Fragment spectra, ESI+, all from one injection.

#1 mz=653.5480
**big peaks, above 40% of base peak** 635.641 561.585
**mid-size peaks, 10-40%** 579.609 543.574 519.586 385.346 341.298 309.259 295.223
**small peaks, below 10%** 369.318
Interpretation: Tentative composition C43H73O4+. A better scan would help confirm this. RT = 63.2 min

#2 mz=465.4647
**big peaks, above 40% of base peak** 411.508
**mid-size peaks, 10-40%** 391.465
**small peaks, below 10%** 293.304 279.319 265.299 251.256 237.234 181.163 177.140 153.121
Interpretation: Tentative composition C31H61O2+. Another ion of the same compound would help confirm this. Some main peaks are unassigned, so the spectrum may be mixed. RT = 62.7 min

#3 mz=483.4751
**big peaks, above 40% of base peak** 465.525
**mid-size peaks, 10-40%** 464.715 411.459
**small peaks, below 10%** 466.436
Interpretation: The ion is C31H63O3+. A better scan would help confirm this. RT = 62.8 min

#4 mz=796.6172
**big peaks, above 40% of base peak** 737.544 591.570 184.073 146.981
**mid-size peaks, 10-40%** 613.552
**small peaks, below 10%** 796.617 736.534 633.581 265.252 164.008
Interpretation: Assigned ions: 737.544 C41H79NaO7P+, 146.981 C2H5NaO4P+. Tentative composition C44H88NNaO7P+. Likely class: Glycerophospholipids. (p = 0.80). RT = 62.5 min

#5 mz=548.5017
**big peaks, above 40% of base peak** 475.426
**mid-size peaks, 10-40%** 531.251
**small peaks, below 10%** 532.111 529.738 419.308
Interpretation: The ion is C35H66NO3+. A better scan would help confirm this. Some main peaks are unassigned, so the spectrum may be mixed. RT = 62.2 min

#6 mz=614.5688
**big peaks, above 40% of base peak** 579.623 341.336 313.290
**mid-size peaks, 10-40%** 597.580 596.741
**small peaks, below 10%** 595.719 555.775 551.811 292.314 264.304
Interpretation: Tentative composition C37H76NO5+. A better scan would help confirm this. Some main peaks are unassigned, so the spectrum may be mixed. RT = 63.4 min

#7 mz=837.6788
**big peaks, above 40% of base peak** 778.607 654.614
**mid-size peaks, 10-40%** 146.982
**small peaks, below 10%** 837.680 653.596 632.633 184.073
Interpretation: Fragment formulas: 778.607 C44H86NNaO6P+, 146.982 C2H5NaO4P+. Probably SM 42:1;O2, C47H95N2O6P, as [M+Na]+. (p = 0.83). RT = 62.3 min

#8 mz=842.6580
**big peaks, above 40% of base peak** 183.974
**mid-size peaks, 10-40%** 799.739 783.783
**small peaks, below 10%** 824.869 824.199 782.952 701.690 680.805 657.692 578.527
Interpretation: Tentative composition C48H93NO8P+. A better scan would help confirm this. Some main peaks are unassigned, so the spectrum may be mixed. RT = 62.7 min

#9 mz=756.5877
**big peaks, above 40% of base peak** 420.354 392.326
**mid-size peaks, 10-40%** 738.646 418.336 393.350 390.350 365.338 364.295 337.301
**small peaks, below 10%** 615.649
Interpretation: Tentative composition C43H83NO7P+. Likely class: Glycerophospholipids. A better scan would help confirm this. (p = 0.75). RT = 61.8 min

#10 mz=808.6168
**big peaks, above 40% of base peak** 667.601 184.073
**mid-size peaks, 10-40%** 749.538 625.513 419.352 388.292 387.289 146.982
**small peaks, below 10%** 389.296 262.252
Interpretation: Assigned ions: 667.601 C45H79O3+, 184.073 C5H15NO4P+. Tentative composition C47H87NO7P+. Likely class: Glycerophospholipids. (p = 0.84). RT = 62.0 min

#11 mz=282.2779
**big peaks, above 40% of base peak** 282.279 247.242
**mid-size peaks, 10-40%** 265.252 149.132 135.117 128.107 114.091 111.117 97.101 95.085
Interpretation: Fragment formulas: 265.252 C18H33O+, 247.242 C18H31+, 135.117 C10H15+, 114.091 C6H12NO+, 111.117 C8H15+, 97.101 C7H13+. Tentatively the lipid FA 18:1 amide (C18H35NO, [M+H]+). (p = 0.61). RT = 61.9 min

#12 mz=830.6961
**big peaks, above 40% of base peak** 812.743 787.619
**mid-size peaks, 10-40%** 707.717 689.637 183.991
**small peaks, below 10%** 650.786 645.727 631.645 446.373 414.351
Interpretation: Main product ions: 645.727 C46H93+, 446.373 C25H53NO3P+. Tentative composition C48H97NO7P+. Some main peaks are unassigned, so the spectrum may be mixed. RT = 62.8 min

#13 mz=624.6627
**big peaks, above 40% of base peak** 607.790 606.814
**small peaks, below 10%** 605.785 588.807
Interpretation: The ion is C41H86NO2+. A better scan would help confirm this. RT = 63.2 min

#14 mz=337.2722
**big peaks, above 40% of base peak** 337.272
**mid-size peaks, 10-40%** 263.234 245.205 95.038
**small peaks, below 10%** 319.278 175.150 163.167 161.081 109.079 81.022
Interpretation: Tentative composition C21H37O3+. RT = 61.7 min

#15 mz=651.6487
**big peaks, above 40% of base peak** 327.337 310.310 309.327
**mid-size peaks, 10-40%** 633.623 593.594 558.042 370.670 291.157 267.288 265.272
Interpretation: Reads as inorganic or metal-containing ion. A better scan would help confirm this. (p = 0.78). RT = 62.9 min

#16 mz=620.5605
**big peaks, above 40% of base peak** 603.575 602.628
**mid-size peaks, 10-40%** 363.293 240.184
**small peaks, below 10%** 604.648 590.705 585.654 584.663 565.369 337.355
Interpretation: Tentative composition C39H74NO4+. A better scan would help confirm this. RT = 62.4 min

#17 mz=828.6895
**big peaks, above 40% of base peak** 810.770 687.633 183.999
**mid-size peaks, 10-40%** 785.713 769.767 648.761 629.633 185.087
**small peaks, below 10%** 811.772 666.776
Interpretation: Tentative composition C48H94NO9+. A better scan would help confirm this. RT = 62.7 min

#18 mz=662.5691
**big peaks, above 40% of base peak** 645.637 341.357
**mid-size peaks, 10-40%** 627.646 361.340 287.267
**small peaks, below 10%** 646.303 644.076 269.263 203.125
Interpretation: Tentative composition C41H76NO5+. A better scan would help confirm this. Some main peaks are unassigned, so the spectrum may be mixed. RT = 61.7 min

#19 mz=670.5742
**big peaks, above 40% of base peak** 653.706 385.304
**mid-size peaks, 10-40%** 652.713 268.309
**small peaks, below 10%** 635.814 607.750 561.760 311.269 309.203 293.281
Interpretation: Tentative composition C43H76NO4+. A better scan would help confirm this. RT = 63.1 min

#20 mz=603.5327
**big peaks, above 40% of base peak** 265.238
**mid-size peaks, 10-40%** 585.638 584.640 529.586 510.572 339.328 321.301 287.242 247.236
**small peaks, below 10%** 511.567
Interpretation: Tentative composition C39H71O4+. RT = 61.6 min

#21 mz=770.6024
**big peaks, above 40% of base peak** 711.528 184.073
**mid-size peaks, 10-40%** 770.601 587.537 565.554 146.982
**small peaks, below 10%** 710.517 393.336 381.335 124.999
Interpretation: Fragments: 711.528 C39H77NaO7P+, 565.554 C37H73O3+, 146.982 C2H5NaO4P+. Tentative composition C42H86NNaO7P+. Likely class: Glycerophospholipids. (p = 0.81). RT = 61.9 min

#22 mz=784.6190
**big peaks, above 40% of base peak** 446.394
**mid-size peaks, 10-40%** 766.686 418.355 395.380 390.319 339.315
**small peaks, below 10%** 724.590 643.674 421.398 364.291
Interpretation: The ion is C45H87NO7P+. A better scan would help confirm this. RT = 63.3 min

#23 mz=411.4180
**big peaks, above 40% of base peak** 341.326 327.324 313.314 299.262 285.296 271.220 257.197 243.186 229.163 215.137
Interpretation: Tentative composition C27H55O2+. A better scan would help confirm this. Some main peaks are unassigned, so the spectrum may be mixed. RT = 62.7 min

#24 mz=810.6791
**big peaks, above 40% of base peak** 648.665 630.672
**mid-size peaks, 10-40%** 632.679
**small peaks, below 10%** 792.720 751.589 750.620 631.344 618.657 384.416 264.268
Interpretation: The ion is C48H92NO8+. A better scan would help confirm this. RT = 62.7 min

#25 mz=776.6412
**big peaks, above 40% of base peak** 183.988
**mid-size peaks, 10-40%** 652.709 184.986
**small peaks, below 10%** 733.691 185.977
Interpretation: Tentative composition C44H89NO7P+. What was isolated is the M+2 isotope of that ion. RT = 62.5 min

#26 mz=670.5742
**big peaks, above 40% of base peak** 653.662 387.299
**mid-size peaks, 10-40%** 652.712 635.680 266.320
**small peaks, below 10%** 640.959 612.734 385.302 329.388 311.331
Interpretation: The ion is C43H76NO4+. Another ion of the same compound would help confirm this. Some main peaks are unassigned, so the spectrum may be mixed. RT = 61.8 min

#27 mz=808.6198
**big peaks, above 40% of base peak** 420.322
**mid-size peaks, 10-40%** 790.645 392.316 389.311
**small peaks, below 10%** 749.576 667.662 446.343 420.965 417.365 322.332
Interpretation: Fragments: 420.322 C22H47NO4P+, 392.316 C24H42NO3+. C47H87NO7P+; most likely C47H88NO8P as [M+H-H2O]+. No structure assigned. (p = 0.71). RT = 63.0 min

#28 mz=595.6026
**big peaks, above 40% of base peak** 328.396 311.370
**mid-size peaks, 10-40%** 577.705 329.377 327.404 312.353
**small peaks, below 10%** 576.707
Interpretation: Tentative composition C38H77N2O2+. What was isolated is the M+2 isotope of that ion. RT = 62.9 min

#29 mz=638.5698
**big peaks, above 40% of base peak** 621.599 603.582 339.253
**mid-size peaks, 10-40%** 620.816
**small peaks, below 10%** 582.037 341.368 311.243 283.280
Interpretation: C39H76NO5+; most likely C39H72O5 as [M+NH4]+. No structure assigned. Some main peaks are unassigned, so the spectrum may be mixed. RT = 61.6 min

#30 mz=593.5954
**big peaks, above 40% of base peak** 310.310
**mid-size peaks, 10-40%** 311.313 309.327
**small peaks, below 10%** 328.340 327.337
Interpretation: Fragments: 327.337 C20H43N2O+, 310.310 C20H40NO+, 309.327 C20H41N2+. [M+H]+ of C38H76N2O2; probably CCCCCCCCCCCCCCCCCC(=O)NCCNC(=O)CCCCCCCCCCCCCCCCC or a near isomer. Likely class: Fatty Acyls. (p = 0.75). RT = 62.7 min.
Chance of each structure for C38H76N2O2 [M+H]+: CCCCCCCCCCCCCCCCCC(=O)NCCNC(=O)CCCCCCCCCCCCCCCCC, p=0.75 | other, p=0.25

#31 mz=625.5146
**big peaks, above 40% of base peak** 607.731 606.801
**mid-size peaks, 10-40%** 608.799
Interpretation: Tentative composition C39H70NaO4+. Another ion of the same compound would help confirm this. RT = 62.4 min

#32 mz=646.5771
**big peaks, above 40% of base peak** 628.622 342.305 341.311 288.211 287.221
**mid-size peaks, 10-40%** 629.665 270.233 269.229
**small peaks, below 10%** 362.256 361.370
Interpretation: Tentative composition C41H76NO4+. A better scan would help confirm this. RT = 61.9 min

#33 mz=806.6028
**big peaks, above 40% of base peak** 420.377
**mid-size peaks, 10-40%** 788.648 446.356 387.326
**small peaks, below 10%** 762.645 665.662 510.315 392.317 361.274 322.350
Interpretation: Fragments: 387.326 C26H43O2+, 361.274 C23H37O3+. Tentative composition C47H85NO7P+. RT = 61.6 min

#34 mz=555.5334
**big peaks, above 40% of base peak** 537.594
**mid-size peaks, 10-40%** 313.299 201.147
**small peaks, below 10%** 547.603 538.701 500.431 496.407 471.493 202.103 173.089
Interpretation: Tentative composition C35H71O4+. A better scan would help confirm this. Some main peaks are unassigned, so the spectrum may be mixed. RT = 63.4 min

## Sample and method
Organism or sample type: Homo sapiens
MS platform: LTQ Orbitrap Velos
Run details: material: Calu-3 2B4 cells; treatment: MERS-CoV expressing RFP infection; method: lipidomics, positive mode; time: 24 hours
Project: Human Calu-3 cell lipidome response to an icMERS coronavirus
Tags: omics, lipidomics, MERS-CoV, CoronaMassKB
